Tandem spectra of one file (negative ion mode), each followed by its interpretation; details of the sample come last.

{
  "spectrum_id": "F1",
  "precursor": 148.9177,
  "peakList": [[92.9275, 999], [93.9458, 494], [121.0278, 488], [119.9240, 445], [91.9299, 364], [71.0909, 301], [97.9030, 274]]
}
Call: Likely inorganic or metal-containing ion. This scan alone may not settle the call. Estimated probability 0.78. Retention 228 s. Collision energy 21.5.

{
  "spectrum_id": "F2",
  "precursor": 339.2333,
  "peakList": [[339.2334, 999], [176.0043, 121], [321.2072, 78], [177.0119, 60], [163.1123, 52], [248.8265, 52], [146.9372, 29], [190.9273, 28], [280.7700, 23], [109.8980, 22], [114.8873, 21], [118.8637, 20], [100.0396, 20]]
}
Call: Composition C23H31O2-; not identified further. Retention 230 s. Collision energy 21.5.

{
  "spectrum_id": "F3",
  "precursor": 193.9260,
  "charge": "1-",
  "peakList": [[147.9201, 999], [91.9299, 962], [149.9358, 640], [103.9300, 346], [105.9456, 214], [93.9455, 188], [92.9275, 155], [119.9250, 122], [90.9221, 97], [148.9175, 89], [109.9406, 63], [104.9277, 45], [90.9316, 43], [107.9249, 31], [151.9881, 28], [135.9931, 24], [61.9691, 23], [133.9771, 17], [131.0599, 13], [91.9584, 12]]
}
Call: Likely inorganic or metal-containing ion. Estimated probability 0.80. Retention 232 s. Collision energy 21.5.

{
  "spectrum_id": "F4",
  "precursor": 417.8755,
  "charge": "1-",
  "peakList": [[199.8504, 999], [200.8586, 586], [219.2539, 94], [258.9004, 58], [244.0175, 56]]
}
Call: Likely inorganic or metal-containing ion. Estimated probability 0.80. Retention 231 s. Collision energy 21.5.

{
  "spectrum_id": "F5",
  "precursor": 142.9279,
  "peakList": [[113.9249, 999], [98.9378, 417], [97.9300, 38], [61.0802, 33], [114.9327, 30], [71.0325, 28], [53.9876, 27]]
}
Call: Likely inorganic or metal-containing ion. This scan alone may not settle the call. Estimated probability 0.78. Retention 232 s. Collision energy 21.5.

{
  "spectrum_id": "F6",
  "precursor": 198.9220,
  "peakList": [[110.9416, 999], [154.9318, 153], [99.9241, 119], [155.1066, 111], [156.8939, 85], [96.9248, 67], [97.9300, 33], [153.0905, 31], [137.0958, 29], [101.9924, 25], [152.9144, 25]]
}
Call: Likely inorganic or metal-containing ion. Estimated probability 0.80. Retention 229 s. Collision energy 21.5.

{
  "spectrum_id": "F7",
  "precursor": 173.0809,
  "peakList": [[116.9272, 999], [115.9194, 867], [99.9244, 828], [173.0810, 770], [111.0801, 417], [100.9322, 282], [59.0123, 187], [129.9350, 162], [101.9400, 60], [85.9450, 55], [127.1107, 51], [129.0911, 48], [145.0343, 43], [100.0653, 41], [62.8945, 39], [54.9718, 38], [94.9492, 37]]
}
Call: Likely inorganic or metal-containing ion. Estimated probability 0.80. Retention 232 s. Collision energy 21.5.

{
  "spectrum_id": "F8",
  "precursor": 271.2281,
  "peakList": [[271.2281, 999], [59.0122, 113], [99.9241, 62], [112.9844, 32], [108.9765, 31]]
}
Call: Ion formula probably C16H31O3-. Retention 228 s. Collision energy 21.5.

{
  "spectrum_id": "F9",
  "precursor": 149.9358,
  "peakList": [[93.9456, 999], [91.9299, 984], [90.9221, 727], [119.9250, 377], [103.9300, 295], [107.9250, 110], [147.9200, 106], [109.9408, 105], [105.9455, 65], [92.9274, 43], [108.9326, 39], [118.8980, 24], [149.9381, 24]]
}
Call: Likely inorganic or metal-containing ion. Estimated probability 0.80. Retention 232 s. Collision energy 21.5.

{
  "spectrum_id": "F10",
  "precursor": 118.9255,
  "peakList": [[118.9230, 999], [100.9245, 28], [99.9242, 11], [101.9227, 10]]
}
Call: Likely inorganic or metal-containing ion. Estimated probability 0.80. Retention 229 s. Collision energy 21.5.

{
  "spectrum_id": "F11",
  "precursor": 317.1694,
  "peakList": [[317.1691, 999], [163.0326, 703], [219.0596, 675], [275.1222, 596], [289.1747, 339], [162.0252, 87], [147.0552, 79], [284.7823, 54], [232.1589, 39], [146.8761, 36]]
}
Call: Neutral losses: CO to 289.1747, C3H6 to 275.1222. No confident formula. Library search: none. Retention 229 s. Collision energy 21.5.

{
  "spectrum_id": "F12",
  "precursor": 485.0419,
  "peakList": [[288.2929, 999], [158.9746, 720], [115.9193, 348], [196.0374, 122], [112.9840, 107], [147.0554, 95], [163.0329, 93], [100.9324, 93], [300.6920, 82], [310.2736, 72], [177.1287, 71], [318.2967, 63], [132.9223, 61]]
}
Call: Likely inorganic or metal-containing ion. This scan alone may not settle the call. Estimated probability 0.78. Retention 230 s. Collision energy 21.5.

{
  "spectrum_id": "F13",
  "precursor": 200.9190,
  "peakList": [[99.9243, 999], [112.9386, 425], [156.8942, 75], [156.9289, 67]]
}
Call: Likely inorganic or metal-containing ion. Estimated probability 0.80. The spectrum may be mixed. Retention 230 s. Collision energy 21.5.

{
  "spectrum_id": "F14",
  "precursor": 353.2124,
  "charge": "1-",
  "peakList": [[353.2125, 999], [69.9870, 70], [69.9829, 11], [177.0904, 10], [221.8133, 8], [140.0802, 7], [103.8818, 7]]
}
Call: Ion formula probably C23H29O3-. This scan alone may not settle the call. Retention 231 s. Collision energy 21.5.

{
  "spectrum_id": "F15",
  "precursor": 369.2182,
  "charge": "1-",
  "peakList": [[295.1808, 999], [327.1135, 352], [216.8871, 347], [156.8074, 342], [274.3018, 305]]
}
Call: Ion formula probably C22H29N2O3-. This scan alone may not settle the call. Retention 229 s. Collision energy 21.5.

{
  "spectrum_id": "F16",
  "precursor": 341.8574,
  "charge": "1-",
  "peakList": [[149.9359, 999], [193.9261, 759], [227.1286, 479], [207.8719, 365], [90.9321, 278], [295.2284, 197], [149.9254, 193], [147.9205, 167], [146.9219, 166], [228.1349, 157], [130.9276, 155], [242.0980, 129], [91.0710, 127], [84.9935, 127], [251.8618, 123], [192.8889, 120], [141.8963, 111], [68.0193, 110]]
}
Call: Likely inorganic or metal-containing ion. This scan alone may not settle the call. Estimated probability 0.78. Retention 228 s. Collision energy 21.5.

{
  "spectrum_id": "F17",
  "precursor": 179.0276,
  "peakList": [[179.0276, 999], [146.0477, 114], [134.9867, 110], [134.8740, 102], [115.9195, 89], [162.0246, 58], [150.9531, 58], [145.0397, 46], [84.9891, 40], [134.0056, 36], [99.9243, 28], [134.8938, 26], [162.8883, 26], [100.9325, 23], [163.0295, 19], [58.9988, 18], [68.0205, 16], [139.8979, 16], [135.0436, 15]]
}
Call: Neutral losses: H2S to 145.0397, CH3NO to 134.0056. No confident formula. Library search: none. Retention 229 s. Collision energy 21.5.

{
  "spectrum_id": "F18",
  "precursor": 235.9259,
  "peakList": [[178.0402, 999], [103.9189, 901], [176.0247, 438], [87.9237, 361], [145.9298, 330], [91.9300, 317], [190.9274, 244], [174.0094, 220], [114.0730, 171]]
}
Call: Likely inorganic or metal-containing ion. Estimated probability 0.80. Retention 229 s. Collision energy 21.5.

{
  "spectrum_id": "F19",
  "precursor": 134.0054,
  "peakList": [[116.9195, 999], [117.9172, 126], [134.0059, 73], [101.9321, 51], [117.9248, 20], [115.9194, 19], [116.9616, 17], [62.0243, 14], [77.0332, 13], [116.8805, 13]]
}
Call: Likely inorganic or metal-containing ion. Estimated probability 0.80. The spectrum may be mixed. Retention 228 s. Collision energy 21.5.

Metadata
Organism: Solanum lycopersicum
Mass spectrometer: Thermo Q Exactive Plus Orbitrap
Preparation in this study: Roots ground in liquid nitrogen, extracted with isopropanol/chloroform/water plus EquiSPLASH standard; C30 reversed-phase UHPLC, Q Exactive Plus, data-dependent MS/MS, positive and negative mode.
Study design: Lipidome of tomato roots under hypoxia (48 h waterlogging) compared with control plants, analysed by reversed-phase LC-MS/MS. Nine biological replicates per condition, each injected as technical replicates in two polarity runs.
Method: C30 reversed phase, negative mode
Material: roots
Strain: Moneymaker
Treatment: control (no waterlogging)
Extract: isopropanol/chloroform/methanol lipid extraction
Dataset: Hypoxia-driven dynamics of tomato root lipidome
